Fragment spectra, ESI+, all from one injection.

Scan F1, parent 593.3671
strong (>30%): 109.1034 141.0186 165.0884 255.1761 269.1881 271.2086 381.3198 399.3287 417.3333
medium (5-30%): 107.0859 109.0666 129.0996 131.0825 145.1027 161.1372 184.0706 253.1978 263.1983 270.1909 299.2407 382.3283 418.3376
Ion formula probably C33H53O9+. This ion alone may not settle the call. Confidence 0.88. RT = 369 s.
Annotated peaks: 107.0859 = C8H11+ | 109.0666 = C7H9O+ | 109.1034 = C8H13+ | 141.0186 = C6H5O4+ | 145.1027 = C11H13+ | 253.1978 = C19H25+ | 255.1761 = C18H23O+ | 269.1881 = C19H25O+ | 271.2086 = C19H27O+ | 299.2407 = C21H31O+ | 381.3198 = C27H41O+ | 399.3287 = C27H43O2+ | 417.3333 = C27H45O3+

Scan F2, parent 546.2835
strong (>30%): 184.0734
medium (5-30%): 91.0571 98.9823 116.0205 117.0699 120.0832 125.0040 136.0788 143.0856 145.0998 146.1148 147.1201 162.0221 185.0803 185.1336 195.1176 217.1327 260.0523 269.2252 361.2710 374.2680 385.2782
Ion formula probably C26H45NO9P+. Confidence 0.59. RT = 377 s.
Annotated peaks: 117.0699 = C9H9+ | 120.0832 = C8H10N+ | 143.0856 = C11H11+ | 184.0734 = C5H15NO4P+ | 185.0803 = C9H13O4+ | 185.1336 = C14H17+ | 269.2252 = C20H29+ | 385.2782 = C25H37O3+

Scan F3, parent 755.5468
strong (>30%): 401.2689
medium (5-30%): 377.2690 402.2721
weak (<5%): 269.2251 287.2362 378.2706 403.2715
Tentative formulas, best first: C39H80O11P+ (score 0.09, explains 100%). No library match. RT = 465 s

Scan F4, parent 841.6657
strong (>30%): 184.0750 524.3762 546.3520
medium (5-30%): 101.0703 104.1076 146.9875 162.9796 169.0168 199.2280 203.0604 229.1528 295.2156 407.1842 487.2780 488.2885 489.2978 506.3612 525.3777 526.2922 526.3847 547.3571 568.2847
By mass alone: 104.1076 C5H14NO+, 101.0703 C4H9N2O+. No formula scored well. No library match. RT = 437 s

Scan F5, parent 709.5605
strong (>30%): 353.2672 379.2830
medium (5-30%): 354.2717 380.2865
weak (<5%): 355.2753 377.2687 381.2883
Ion formula probably C42H77O8+. This ion alone may not settle the call. Confidence 0.51. RT = 491 s.
Annotated peaks: 353.2672 = C21H37O4+ | 377.2687 = C23H37O4+ | 379.2830 = C23H39O4+

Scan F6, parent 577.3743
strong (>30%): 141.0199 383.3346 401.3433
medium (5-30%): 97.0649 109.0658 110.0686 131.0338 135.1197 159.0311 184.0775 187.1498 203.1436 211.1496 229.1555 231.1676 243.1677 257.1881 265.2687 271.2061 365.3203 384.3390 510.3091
Ion formula probably C33H53O8+. Confidence 0.88. RT = 392 s.
Annotated peaks: 97.0649 = C6H9O+ | 109.0658 = C7H9O+ | 131.0338 = C5H7O4+ | 141.0199 = C6H5O4+ | 159.0311 = C6H7O5+ | 187.1498 = C14H19+ | 203.1436 = C14H19O+ | 211.1496 = C16H19+ | 257.1881 = C18H25O+ | 271.2061 = C19H27O+ | 365.3203 = C27H41+ | 383.3346 = C27H43O+ | 401.3433 = C27H45O2+

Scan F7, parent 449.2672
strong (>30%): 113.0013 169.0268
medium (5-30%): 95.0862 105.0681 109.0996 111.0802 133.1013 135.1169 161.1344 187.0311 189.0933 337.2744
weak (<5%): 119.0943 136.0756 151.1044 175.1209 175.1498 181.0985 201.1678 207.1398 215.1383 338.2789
Ion C22H42O7P+, likely [M+H]+ of C22H41O7P; structure open. Confidence 0.86. RT = 416 s.
Chance of each structure for C22H41O7P [M+H]+: 0.48 CCCCCC=CCC=CCCCCCCCC(=O)OCC(O)COP(=O)(O)OC | 0.05 CCCCCC=CCC=CCCCCCCCC(=O)OC(CO)COP(=O)(O)OC (in silico) | 0.47 something else
Annotated peaks: 95.0862 = C7H11+ | 111.0802 = C7H11O+ | 113.0013 = CH6O4P+ | 133.1013 = C10H13+ | 135.1169 = C10H15+ | 161.1344 = C12H17+ | 169.0268 = C4H10O5P+ | 175.1498 = C13H19+ | 181.0985 = C7H18O3P+ | 189.0933 = C12H13O2+ | 207.1398 = C13H19O2+ | 337.2744 = C21H37O3+

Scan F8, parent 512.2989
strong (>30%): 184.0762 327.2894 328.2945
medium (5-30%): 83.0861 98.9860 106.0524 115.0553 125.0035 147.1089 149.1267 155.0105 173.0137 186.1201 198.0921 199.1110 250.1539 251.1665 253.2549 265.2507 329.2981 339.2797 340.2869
A weak lead: LPS 17:0, C23H46NO9P, [M+H]+. Confidence 0.59. RT = 406 s.
Annotated peaks: 83.0861 = C6H11+ | 98.9860 = H4O4P+ | 115.0553 = C9H7+ | 155.0105 = C3H8O5P+ | 251.1665 = C15H23O3+ | 253.2549 = C17H33O+ | 265.2507 = C18H33O+ | 327.2894 = C20H39O3+ | 340.2869 = C20H38NO3+

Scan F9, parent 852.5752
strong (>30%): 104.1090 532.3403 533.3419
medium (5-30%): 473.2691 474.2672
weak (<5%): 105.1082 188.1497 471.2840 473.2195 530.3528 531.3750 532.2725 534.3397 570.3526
Ion formula probably C47H83NO10P+. Confidence 0.57. RT = 420 s.
Annotated peaks: 104.1090 = C5H14NO+ | 473.2691 = C24H42O7P+ | 532.2725 = C25H43NO9P+ | 532.3403 = C27H51NO7P+

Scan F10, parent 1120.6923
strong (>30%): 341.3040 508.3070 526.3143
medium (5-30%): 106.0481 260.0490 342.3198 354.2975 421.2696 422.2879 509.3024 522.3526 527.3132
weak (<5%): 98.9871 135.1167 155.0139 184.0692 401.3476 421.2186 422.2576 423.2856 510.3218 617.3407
Ion formula probably C52H104N3O18P2+. This ion alone may not settle the call. Some main peaks are unassigned, so the spectrum may be mixed. RT = 428 s

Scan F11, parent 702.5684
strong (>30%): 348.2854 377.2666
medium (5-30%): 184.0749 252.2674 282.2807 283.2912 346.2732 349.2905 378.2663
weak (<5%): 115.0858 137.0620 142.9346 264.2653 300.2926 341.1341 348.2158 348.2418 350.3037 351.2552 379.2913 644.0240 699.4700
Tentative formulas, best first: C43H76NO6+ (score 0.28, explains 91%). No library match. RT = 474 s

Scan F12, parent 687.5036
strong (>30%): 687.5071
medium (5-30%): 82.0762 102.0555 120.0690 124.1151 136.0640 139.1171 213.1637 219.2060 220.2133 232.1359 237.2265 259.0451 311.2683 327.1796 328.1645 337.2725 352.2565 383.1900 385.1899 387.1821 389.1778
Ion formula probably C38H72O8P+. A better scan would help confirm this. RT = 456 s

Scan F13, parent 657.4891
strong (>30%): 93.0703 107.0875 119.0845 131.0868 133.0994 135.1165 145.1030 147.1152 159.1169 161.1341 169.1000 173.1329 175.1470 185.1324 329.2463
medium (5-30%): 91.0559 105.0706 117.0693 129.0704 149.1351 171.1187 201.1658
The ion is C44H65O4+. A better scan would help confirm this. Confidence 0.93. RT = 486 s.
Annotated peaks: 91.0559 = C7H7+ | 93.0703 = C7H9+ | 105.0706 = C8H9+ | 107.0875 = C8H11+ | 117.0693 = C9H9+ | 119.0845 = C9H11+ | 129.0704 = C10H9+ | 131.0868 = C10H11+ | 135.1165 = C10H15+ | 145.1030 = C11H13+ | 159.1169 = C12H15+ | 161.1341 = C12H17+ | 169.1000 = C13H13+ | 171.1187 = C13H15+ | 173.1329 = C13H17+ | 175.1470 = C13H19+ | 185.1324 = C14H17+ | 201.1658 = C15H21+ | 329.2463 = C22H33O2+

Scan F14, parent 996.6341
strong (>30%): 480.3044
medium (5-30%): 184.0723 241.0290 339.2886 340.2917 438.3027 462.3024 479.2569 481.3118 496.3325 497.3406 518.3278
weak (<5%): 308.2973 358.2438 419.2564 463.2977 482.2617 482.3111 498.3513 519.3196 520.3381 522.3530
Ion formula probably C48H97NNaO14P2+. This ion alone may not settle the call. Confidence 0.87. RT = 407 s

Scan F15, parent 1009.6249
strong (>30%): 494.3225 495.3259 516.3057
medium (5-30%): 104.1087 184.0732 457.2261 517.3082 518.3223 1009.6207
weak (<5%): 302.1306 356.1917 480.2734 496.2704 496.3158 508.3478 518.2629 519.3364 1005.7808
Ion formula probably C48H96N2NaO14P2+. Confidence 0.54. RT = 375 s.
Annotated peaks: 104.1087 = C5H14NO+ | 1009.6207 = C48H96N2NaO14P2+ precursor

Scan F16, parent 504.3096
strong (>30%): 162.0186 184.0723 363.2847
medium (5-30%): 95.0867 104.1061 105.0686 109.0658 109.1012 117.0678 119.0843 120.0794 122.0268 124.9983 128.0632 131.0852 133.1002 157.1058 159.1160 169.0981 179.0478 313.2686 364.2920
Ion formula probably C25H47NO7P+. A better scan would help confirm this. Confidence 0.61. RT = 391 s.
Annotated peaks: 95.0867 = C7H11+ | 104.1061 = C5H14NO+ | 105.0686 = C8H9+ | 109.0658 = C7H9O+ | 109.1012 = C8H13+ | 119.0843 = C9H11+ | 131.0852 = C10H11+ | 133.1002 = C10H13+ | 159.1160 = C12H15+ | 169.0981 = C6H18O3P+ | 184.0723 = C5H15NO4P+

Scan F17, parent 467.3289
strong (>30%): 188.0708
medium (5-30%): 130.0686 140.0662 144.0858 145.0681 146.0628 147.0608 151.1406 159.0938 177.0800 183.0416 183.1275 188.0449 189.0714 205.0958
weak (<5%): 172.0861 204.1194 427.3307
A weak lead: FA 18:2 amide of tryptophan, C29H42N2O3, [M+H]+. Confidence 0.67. RT = 482 s.
Annotated peaks: 159.0938 = C10H11N2+ | 188.0708 = C11H10NO2+ | 205.0958 = C11H13N2O2+

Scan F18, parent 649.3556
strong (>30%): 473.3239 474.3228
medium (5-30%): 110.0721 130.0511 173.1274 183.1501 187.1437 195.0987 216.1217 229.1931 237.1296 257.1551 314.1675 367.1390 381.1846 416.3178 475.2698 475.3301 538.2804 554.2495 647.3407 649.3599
Ion formula probably C33H54NaO11+. Confidence 0.52. RT = 338 s.
Annotated peaks: 195.0987 = C9H16NaO3+ | 237.1296 = C17H17O+ | 473.3239 = C27H46NaO5+ | 649.3599 = C33H54NaO11+ precursor

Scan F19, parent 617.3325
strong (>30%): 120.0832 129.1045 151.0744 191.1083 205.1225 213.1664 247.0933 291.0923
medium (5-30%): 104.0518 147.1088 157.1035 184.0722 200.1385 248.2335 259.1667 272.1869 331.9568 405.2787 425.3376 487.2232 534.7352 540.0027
By mass alone: 129.1045 C6H13N2O+. No formula scored well. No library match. RT = 350 s

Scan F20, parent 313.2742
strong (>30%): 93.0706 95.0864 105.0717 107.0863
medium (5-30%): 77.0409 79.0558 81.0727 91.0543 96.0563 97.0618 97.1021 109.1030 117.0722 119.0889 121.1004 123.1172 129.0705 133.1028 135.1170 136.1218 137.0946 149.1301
Ion C19H37O3+, likely [M+H]+ of C19H36O3; structure open. A better scan would help confirm this. Confidence 0.78. RT = 472 s.
Annotated peaks: 79.0558 = C6H7+ | 91.0543 = C7H7+ | 93.0706 = C7H9+ | 95.0864 = C7H11+ | 97.1021 = C7H13+ | 105.0717 = C8H9+ | 107.0863 = C8H11+ | 109.1030 = C8H13+ | 117.0722 = C9H9+ | 121.1004 = C9H13+ | 123.1172 = C9H15+ | 133.1028 = C10H13+ | 135.1170 = C10H15+

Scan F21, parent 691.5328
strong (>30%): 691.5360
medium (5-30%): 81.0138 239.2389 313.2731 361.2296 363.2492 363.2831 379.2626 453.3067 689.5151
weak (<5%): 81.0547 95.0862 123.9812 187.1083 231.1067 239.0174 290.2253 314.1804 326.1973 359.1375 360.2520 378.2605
A weak lead: PA 35:0, C38H75O8P, [M+H]+. A better scan would help confirm this. Confidence 0.70. RT = 490 s.
Annotated peaks: 95.0862 = C7H11+ | 239.2389 = C16H31O+ | 313.2731 = C19H37O3+ | 691.5360 = C38H76O8P+ precursor

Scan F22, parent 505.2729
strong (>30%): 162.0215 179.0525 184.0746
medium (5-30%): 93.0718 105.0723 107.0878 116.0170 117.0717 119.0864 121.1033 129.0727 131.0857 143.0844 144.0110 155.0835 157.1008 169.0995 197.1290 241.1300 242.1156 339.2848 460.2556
By mass alone: 121.1033 C9H13+, 107.0878 C8H11+, 93.0718 C7H9+. No formula scored well. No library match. RT = 406 s

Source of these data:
Species: Mus musculus
Acquired on: maXis
Method: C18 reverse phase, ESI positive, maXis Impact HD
Health: healthy
Treatment: gavage of Taurocholic acid
Material: jejunum
Extract: methanol-water (7:3)
Background: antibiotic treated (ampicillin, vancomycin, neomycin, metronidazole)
Project: Antibiotic Mice All Tissue
Accession: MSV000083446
